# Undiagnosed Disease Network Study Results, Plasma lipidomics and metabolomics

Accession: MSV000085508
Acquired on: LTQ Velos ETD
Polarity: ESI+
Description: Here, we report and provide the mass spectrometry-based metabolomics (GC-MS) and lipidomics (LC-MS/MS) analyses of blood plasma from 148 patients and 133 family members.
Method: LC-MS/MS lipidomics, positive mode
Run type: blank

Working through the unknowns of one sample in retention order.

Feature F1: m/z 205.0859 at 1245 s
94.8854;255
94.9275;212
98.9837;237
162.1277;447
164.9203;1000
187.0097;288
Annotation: Tentative composition C12H13O3+. A better scan would help confirm this.

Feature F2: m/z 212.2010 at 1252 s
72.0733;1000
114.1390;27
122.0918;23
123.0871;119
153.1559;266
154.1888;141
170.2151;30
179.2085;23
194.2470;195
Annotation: Tentative composition C13H26NO+. Some main peaks are unassigned, so the spectrum may be mixed.

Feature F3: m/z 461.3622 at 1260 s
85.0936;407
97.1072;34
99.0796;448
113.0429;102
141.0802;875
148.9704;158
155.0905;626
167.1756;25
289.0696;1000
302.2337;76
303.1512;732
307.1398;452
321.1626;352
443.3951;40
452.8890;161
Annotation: Tentative composition C29H49O4+. A better scan would help confirm this. Some main peaks are unassigned, so the spectrum may be mixed.

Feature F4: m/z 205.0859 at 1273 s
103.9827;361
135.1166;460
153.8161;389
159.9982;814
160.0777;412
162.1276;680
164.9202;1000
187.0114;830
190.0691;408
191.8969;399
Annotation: Tentative composition C12H13O3+. A better scan would help confirm this.

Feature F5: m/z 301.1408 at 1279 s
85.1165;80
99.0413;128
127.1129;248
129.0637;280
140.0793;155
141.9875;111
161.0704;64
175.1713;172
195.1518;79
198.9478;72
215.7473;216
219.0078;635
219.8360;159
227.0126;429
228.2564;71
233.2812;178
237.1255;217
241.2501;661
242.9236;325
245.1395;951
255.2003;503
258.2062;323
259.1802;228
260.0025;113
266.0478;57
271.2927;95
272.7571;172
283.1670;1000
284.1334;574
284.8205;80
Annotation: Composition C16H22NaO4+; not identified further. This ion alone may not settle the call. Some main peaks are unassigned, so the spectrum may be mixed.

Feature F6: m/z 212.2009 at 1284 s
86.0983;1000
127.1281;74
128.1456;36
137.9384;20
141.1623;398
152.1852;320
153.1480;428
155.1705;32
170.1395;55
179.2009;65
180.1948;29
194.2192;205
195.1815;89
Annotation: Tentative composition C13H26NO+. A better scan would help confirm this. Some main peaks are unassigned, so the spectrum may be mixed.

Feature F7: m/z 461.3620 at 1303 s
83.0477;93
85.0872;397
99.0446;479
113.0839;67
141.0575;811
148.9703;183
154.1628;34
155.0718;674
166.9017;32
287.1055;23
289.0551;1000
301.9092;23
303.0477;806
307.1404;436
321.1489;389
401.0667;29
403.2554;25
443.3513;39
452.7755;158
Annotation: Tentative composition C29H49O4+. A better scan would help confirm this. Some main peaks are unassigned, so the spectrum may be mixed.

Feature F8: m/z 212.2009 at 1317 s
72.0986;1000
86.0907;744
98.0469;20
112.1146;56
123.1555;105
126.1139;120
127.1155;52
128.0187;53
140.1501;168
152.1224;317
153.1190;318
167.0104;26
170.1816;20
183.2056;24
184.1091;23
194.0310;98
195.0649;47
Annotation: Tentative composition C13H26NO+. A better scan would help confirm this. Some main peaks are unassigned, so the spectrum may be mixed.

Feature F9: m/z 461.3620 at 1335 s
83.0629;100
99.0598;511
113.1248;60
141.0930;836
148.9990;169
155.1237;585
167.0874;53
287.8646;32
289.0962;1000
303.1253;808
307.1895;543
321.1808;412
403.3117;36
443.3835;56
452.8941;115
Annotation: Composition C29H49O4+; not identified further. A better scan would help confirm this. Some main peaks are unassigned, so the spectrum may be mixed.

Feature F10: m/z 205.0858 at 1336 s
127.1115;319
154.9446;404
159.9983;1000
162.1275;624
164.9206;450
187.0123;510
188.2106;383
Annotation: Tentative composition C12H13O3+. A better scan would help confirm this.

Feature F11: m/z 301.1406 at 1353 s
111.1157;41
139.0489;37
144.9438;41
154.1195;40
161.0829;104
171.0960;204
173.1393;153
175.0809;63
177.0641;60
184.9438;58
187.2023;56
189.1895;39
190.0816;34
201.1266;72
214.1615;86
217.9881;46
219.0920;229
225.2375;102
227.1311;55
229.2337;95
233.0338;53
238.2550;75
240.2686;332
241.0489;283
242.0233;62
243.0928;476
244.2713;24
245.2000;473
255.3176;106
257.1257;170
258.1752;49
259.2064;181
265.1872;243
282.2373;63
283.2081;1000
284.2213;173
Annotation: Tentative composition C16H22NaO4+. A better scan would help confirm this. Some main peaks are unassigned, so the spectrum may be mixed.

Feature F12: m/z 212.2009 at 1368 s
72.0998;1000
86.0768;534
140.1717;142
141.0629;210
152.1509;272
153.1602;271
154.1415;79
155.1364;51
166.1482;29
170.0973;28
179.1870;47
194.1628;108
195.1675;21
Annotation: Tentative composition C13H26NO+. A better scan would help confirm this. Some main peaks are unassigned, so the spectrum may be mixed.

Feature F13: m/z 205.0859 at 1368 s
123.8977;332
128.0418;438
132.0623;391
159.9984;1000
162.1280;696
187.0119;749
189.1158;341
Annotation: Tentative composition C12H13O3+. A better scan would help confirm this.

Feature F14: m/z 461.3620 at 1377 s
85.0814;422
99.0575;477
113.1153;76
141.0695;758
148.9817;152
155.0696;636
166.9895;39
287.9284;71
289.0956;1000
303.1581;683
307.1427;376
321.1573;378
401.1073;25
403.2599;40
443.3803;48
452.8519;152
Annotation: Composition C29H49O4+; not identified further. A better scan would help confirm this. Some main peaks are unassigned, so the spectrum may be mixed.

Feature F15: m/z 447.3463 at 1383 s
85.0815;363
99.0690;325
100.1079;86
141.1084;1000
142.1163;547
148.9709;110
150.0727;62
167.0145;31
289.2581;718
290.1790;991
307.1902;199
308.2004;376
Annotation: Tentative composition C28H47O4+. Some main peaks are unassigned, so the spectrum may be mixed.

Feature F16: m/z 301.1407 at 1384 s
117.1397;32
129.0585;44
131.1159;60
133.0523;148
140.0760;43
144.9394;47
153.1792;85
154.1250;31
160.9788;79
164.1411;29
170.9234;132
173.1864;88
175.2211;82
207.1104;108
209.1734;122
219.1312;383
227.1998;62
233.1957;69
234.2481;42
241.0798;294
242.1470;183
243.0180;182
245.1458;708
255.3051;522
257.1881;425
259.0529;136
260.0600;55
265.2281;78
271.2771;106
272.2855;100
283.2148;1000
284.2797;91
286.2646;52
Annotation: Composition C16H22NaO4+; not identified further. This ion alone may not settle the call.
